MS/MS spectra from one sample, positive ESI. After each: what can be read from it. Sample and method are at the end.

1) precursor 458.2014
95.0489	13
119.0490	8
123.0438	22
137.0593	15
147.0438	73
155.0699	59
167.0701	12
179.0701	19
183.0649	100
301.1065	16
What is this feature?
[M+NH4]+ of C21H28O10; a weak lead is COc1cc(C(O)C(CO)Oc2c(OC)cc(C(O)C(O)CO)cc2OC)ccc1O or something close to it. Confidence 0.51. Eluted at 4.9 min.
Peak assignments: 183.0649 = C9H11O4+; 179.0701 = C10H11O3+; 167.0701 = C9H11O3+; 155.0699 = C8H11O3+; 147.0438 = C9H7O2+; 137.0593 = C8H9O2+; 123.0438 = C7H7O2+; 119.0490 = C8H7O+; 95.0489 = C6H7O+
Structure candidates for C21H28O10 [M+NH4]+, most likely first: COc1cc(C(O)C(CO)Oc2c(OC)cc(C(O)C(O)CO)cc2OC)ccc1O: 0.31; not listed: 0.69

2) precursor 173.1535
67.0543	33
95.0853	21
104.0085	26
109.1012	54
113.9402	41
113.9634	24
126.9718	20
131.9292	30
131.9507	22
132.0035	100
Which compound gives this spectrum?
Likely formula C10H20O2 ([M+H]+, ion C10H21O2+). Some main peaks are unassigned, so the spectrum may be mixed. Eluted at 5.0 min.

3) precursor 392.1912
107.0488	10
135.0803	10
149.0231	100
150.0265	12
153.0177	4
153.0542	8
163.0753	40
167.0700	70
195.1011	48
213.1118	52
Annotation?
[M+NH4]+ of C17H26O9; a weak lead is Dihydrosyringin, COc1cc(CCCO)cc(OC)c1OC1OC(CO)C(O)C(O)C1O or something close to it. Likely class: Organooxygen compounds. Confidence 0.60. Eluted at 5.0 min.
Peak assignments: 213.1118 = C11H17O4+ (C6H13NO5 lost); 195.1011 = C11H15O3+ (C6H15NO6 lost); 167.0700 = C9H11O3+; 163.0753 = C10H11O2+; 153.0542 = C8H9O3+; 153.0177 = C7H5O4+; 149.0231 = C8H5O3+; 135.0803 = C9H11O+; 107.0488 = C7H7O+
Structure candidates for C17H26O9 [M+NH4]+, most likely first: Dihydrosyringin, COc1cc(CCCO)cc(OC)c1OC1OC(CO)C(O)C(O)C1O: 0.60; not listed: 0.40

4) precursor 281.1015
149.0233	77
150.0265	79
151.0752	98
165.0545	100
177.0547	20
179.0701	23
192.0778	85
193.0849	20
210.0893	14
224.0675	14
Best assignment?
Best ion formula, uncertain: C14H17O6+. This spectrum alone may not be enough to confirm it. Confidence 0.63. Eluted at 5.0 min.
Peak assignments: 224.0675 = C11H12O5+•; 210.0893 = C11H14O4+•; 193.0849 = C11H13O3+ (C3H4O3 lost); 192.0778 = C11H12O3+•; 179.0701 = C10H11O3+ (C4H6O3 lost); 177.0547 = C10H9O3+ (C4H8O3 lost); 165.0545 = C9H9O3+ (C5H8O3 lost); 151.0752 = C9H11O2+ (C5H6O4 lost); 149.0233 = C8H5O3+ (C6H12O3 lost)

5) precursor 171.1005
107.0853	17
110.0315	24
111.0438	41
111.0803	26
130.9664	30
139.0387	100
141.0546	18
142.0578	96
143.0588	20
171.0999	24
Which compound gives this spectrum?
Losses from the precursor: C2H4O2 to 111.0803, CH2O2 + H2O to 107.0853. Small ions: 141.0546 C7H9O3+, 111.0803 C7H11O+, 111.0438 C6H7O2+, 107.0853 C8H11+. Formula: undetermined. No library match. Eluted at 5.0 min.

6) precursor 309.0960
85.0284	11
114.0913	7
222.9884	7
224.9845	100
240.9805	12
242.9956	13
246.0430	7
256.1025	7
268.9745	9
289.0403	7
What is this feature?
Small ions: 114.0913 C6H12NO+, 85.0284 C4H5O2+. Formula: undetermined. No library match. Eluted at 5.0 min.

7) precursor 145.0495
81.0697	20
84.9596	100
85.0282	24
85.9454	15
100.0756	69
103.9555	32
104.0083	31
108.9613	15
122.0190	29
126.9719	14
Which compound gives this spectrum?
Best ion formula, uncertain: C6H9O4+. Some main peaks are unassigned, so the spectrum may be mixed. Eluted at 5.1 min.

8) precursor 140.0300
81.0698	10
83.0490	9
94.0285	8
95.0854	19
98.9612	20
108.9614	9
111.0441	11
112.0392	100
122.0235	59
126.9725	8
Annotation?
Formula: undetermined. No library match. Eluted at 5.1 min.

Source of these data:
Listed for the study as a whole: Bacteria, Fungi
Instrument: Q Exactive Plus
This injection: method: reverse phase LC-MS/MS, Q Exactive Plus; material: wood shavings extract; extract: 50% methanol soak
Project: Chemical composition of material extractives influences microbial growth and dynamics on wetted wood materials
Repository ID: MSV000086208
